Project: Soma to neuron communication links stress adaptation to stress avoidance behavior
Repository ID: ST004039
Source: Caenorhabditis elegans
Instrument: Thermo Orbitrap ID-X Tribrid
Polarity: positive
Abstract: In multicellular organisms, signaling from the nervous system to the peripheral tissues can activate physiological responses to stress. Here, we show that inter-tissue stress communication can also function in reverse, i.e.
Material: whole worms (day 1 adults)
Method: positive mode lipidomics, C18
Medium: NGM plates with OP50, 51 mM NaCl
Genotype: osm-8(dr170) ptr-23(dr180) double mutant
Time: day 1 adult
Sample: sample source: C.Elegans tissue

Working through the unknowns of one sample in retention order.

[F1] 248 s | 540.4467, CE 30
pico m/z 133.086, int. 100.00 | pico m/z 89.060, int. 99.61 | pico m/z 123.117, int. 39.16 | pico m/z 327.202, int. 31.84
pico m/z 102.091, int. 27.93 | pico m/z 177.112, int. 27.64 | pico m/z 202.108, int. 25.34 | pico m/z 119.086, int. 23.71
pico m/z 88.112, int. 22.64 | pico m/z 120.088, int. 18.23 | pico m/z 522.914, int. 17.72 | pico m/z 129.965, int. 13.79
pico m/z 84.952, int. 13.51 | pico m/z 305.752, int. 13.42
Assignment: Ion formula C28H62NO8+; adduct and structure open. A better scan would help confirm this. The spectrum may be mixed.
Fragment ions: m/z 119.086 C9H11+ | m/z 123.117 C9H15+ | m/z 327.202 C14H31O8+

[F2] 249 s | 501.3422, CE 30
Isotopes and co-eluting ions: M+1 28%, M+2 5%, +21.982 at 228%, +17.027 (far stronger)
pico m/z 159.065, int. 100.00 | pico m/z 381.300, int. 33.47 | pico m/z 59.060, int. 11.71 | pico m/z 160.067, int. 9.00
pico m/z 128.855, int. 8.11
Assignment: Tentatively 2,3-diacetyloxypropyl 9-acetyloxyoctadecanoate, CCCCCCCCCC(CCCCCCCC(=O)OCC(COC(C)=O)OC(C)=O)OC(C)=O or a related isomer (C27H48O8, [M+H]+).
Chance of each structure for C27H48O8 [M+H]+: 2,3-diacetyloxypropyl 12-acetyloxyoctadecanoate, CCCCCCC(CCCCCCCCCCC(=O)OCC(COC(C)=O)OC(C)=O)OC(C)=O (30%) | CCCCCCCC(CCCCCCCCCC(=O)OCC(COC(C)=O)OC(C)=O)OC(C)=O (11%) | 1,3-diacetyloxypropan-2-yl 10-acetyloxyoctadecanoate, CCCCCCCCC(CCCCCCCCC(=O)OC(COC(C)=O)COC(C)=O)OC(C)=O (8%) | 2,3-diacetyloxypropyl 9-acetyloxyoctadecanoate, CCCCCCCCCC(CCCCCCCC(=O)OCC(COC(C)=O)OC(C)=O)OC(C)=O (6%) | 2,3-diacetyloxypropyl 10-acetyloxyoctadecanoate, CCCCCCCCC(CCCCCCCCC(=O)OCC(COC(C)=O)OC(C)=O)OC(C)=O (4%) | none of these (41%)
Fragment ions: m/z 159.065 C7H11O4+ | m/z 381.300 C23H41O4+ (loss of C4H8O4)

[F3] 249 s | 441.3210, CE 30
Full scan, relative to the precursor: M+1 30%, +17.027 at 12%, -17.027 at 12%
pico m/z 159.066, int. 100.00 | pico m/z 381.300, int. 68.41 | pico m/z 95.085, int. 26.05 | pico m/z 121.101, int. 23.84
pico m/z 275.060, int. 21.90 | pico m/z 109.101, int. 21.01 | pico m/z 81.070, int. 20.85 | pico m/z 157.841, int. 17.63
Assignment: Best ion formula, uncertain: C25H45O6+.
Fragment ions: m/z 81.070 C6H9+ | m/z 95.085 C7H11+ | m/z 109.101 C8H13+ | m/z 121.101 C9H13+ | m/z 159.066 C7H11O4+ | m/z 381.300 C23H41O4+ (loss of C2H4O2)

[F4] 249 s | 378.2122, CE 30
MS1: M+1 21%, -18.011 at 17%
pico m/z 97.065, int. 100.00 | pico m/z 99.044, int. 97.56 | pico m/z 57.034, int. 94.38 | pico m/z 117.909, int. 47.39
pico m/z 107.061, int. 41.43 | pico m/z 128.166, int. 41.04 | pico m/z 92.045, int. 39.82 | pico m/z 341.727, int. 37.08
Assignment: C17H32NO8+; most likely C17H28O8 as [M+NH4]+. No structure assigned. A better scan would help confirm this.
Chance of each structure for C17H28O8 [M+NH4]+: C(OCC(COCC1CO1)(COCC1CO1)COCC1CO1)C1CO1 (34%) | CCC(=O)OCC(COC(=O)CC)(COC(=O)CC)COC(=O)CC (5%) | none of these (61%)
Fragment ions: m/z 57.034 C3H5O+ | m/z 97.065 C6H9O+ | m/z 99.044 C5H7O2+

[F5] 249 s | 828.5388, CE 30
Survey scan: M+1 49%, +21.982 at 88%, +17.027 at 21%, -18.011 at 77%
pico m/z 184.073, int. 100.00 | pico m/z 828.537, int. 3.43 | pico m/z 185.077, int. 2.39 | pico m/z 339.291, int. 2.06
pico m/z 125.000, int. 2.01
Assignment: Tentatively CCCCCC=CCC1C(=CC2OC2CCCC(=O)OC(COC(=O)CCCCCCCCCCCCCCC)COP(=O)([O-])OCC[N+](C)(C)C)C(=O)CC1O or a related isomer (C44H78NO11P, [M+H]+). Likely class: Glycerophospholipids.
Chance of each structure for C44H78NO11P [M+H]+: CCCCCC=CCC1C(=CC2OC2CCCC(=O)OC(COC(=O)CCCCCCCCCCCCCCC)COP(=O)([O-])OCC[N+](C)(C)C)C(=O)CC1O (41%) | CCCCCCC=CCCCCCCCC(=O)OCC(COP(=O)([O-])OCC[N+](C)(C)C)OC(=O)CCCC=CCC1C(=O)CC(O)C1C=CC(O)CCCCC (3%) | none of these (56%)
Fragment ions: m/z 184.073 C5H15NO4P+ | m/z 828.537 precursor

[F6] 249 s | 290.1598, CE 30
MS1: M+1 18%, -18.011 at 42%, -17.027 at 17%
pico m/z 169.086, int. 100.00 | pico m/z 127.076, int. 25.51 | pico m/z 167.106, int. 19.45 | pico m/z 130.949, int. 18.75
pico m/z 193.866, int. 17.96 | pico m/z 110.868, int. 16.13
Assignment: Best ion formula, uncertain: C13H24NO6+.
Chance of each structure for C13H23NO6 [M+H]+: diethyl 2-[(2S)-4-methyl-1-nitropentan-2-yl]propanedioate, CCOC(=O)C(C(=O)OCC)C(CC(C)C)C[N+](=O)[O-] (22%) | none of these (78%)
Fragment ions: m/z 127.076 C7H11O2+ (loss of C6H13NO4) | m/z 167.106 C10H15O2+ (loss of C3H9NO4) | m/z 169.086 C9H13O3+ (loss of C4H11NO3)

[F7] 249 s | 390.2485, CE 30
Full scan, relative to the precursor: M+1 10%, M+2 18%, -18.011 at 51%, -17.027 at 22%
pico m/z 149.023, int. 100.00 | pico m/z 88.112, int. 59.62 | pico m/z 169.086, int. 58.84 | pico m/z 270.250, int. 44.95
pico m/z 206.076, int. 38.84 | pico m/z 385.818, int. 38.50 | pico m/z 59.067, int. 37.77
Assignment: Best ion formula, uncertain: C19H36NO7+. A better scan would help confirm this.
Fragment ions: m/z 88.112 C5H14N+ | m/z 149.023 C8H5O3+ | m/z 169.086 C9H13O3+

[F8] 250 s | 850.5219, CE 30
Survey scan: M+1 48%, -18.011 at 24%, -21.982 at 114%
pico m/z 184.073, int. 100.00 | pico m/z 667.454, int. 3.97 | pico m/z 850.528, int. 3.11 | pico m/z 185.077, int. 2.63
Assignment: Best ion formula, uncertain: C46H77NO11P+.
Fragment ions: m/z 184.073 C5H15NO4P+ | m/z 850.528 precursor

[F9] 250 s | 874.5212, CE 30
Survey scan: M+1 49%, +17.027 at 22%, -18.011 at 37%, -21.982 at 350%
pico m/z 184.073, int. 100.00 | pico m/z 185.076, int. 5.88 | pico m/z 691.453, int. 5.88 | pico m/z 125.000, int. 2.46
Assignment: Best ion formula, uncertain: C46H78NNaO11P+. Likely class: Glycerophospholipids. This ion alone may not settle the call.

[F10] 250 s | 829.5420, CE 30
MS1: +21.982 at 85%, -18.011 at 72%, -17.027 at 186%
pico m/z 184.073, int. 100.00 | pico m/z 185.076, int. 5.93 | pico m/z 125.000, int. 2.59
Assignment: Best ion formula, uncertain: C44H79NO11P+. Likely class: Glycerophospholipids. What was isolated is the M+1 isotope of that ion.

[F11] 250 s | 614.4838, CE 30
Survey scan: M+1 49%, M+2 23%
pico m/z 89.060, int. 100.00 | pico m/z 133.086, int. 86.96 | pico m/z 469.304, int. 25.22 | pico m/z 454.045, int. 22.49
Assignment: C31H68NO10+; most likely C31H64O10 as [M+NH4]+. No structure assigned.
Chance of each structure for C31H64O10 [M+NH4]+: CCCCCCCCCCCCCOCCOCCOCCOCCOCCOCCOCCOCCOCCO (26%) | none of these (74%)
Fragment ions: m/z 89.060 C4H9O2+ | m/z 133.086 C6H13O3+

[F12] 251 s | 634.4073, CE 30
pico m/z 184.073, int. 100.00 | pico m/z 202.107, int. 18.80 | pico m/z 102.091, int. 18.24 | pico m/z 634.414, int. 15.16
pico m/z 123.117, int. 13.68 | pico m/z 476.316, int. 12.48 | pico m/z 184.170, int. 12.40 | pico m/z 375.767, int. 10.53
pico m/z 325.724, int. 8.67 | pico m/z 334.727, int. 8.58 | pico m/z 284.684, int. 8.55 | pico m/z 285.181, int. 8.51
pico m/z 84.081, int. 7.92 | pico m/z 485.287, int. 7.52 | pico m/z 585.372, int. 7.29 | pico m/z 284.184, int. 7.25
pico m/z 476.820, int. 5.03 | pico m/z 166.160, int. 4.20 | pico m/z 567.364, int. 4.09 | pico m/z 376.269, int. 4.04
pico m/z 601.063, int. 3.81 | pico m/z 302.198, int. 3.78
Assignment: Small ions: 123.117 C9H15+, 102.091 C5H12NO+, 84.081 C5H10N+. The spectrum may be mixed.

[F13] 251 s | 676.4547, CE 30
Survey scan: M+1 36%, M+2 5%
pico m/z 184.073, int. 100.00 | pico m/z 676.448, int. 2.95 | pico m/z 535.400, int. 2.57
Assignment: C35H67NO9P+; most likely C35H66NO9P as [M+H]+. No structure assigned. Likely class: Glycerophospholipids.
Fragment ions: m/z 184.073 C5H15NO4P+ | m/z 676.448 precursor

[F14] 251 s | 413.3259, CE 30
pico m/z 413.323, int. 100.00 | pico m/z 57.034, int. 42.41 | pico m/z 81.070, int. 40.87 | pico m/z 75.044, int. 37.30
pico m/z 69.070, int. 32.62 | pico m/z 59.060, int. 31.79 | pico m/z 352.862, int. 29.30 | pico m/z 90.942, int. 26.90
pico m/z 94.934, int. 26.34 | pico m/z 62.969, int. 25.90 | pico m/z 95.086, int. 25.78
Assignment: Best ion formula, uncertain: C24H45O5+. The spectrum may be mixed.
Fragment ions: m/z 57.034 C3H5O+ | m/z 69.070 C5H9+ | m/z 75.044 C3H7O2+ | m/z 81.070 C6H9+ | m/z 95.086 C7H11+ | m/z 413.323 precursor

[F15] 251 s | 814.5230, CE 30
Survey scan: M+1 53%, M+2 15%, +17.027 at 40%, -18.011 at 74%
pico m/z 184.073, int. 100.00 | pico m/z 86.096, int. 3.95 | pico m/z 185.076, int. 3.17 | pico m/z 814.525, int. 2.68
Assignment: Best ion formula, uncertain: C43H77NO11P+. Likely class: Glycerophospholipids.
Fragment ions: m/z 184.073 C5H15NO4P+ | m/z 814.525 precursor

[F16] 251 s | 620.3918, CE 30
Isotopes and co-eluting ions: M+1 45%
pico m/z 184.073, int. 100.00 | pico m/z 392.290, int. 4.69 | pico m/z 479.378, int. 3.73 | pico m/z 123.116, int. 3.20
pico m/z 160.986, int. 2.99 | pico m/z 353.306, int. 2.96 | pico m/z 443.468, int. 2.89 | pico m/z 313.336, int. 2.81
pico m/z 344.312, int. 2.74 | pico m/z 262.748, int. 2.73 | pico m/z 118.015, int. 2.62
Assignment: Best ion formula, uncertain: C31H59NO9P+.
Fragment ions: m/z 184.073 C5H15NO4P+

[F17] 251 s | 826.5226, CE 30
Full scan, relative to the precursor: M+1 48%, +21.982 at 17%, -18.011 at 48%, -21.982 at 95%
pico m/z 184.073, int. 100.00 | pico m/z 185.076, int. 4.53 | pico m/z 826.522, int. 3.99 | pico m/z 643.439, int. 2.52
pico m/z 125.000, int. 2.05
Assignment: Best ion formula, uncertain: C44H77NO11P+.
Fragment ions: m/z 184.073 C5H15NO4P+ | m/z 826.522 precursor

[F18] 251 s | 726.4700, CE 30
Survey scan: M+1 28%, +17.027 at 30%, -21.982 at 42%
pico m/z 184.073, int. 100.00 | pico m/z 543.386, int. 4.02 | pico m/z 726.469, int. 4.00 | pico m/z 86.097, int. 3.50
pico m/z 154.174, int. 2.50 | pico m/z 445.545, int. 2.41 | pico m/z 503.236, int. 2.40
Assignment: A weak lead: PS O-33:5, C39H68NO9P, [M+H]+.
Fragment ions: m/z 184.073 C5H15NO4P+ | m/z 726.469 precursor

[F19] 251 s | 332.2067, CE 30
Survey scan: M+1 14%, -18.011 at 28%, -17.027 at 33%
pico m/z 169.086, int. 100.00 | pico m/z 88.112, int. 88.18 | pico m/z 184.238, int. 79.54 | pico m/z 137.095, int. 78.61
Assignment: Best ion formula, uncertain: C16H30NO6+. A better scan would help confirm this.
Fragment ions: m/z 88.112 C5H14N+ | m/z 169.086 C9H13O3+ (loss of C7H17NO3)

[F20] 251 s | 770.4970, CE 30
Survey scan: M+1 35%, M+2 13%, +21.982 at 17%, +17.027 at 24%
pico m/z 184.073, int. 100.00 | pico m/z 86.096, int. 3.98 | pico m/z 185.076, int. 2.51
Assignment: C41H73NO10P+; most likely C41H72NO10P as [M+H]+. No structure assigned.
Fragment ions: m/z 184.073 C5H15NO4P+

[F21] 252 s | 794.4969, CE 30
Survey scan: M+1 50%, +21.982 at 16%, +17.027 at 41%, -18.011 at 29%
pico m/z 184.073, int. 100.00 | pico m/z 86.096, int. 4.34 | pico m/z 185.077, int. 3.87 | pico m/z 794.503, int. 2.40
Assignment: Likely the lipid PS 37:6 (C43H72NO10P, [M+H]+).
Fragment ions: m/z 86.096 C5H12N+ | m/z 184.073 C5H15NO4P+ | m/z 794.503 precursor

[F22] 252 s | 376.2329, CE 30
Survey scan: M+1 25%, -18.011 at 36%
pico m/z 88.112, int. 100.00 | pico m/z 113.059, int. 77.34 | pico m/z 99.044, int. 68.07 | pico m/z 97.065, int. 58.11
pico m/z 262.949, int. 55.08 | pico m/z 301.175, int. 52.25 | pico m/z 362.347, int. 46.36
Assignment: Best ion formula, uncertain: C18H34NO7+. A better scan would help confirm this.
Fragment ions: m/z 88.112 C5H14N+ | m/z 97.065 C6H9O+ | m/z 99.044 C5H7O2+ | m/z 113.059 C6H9O2+
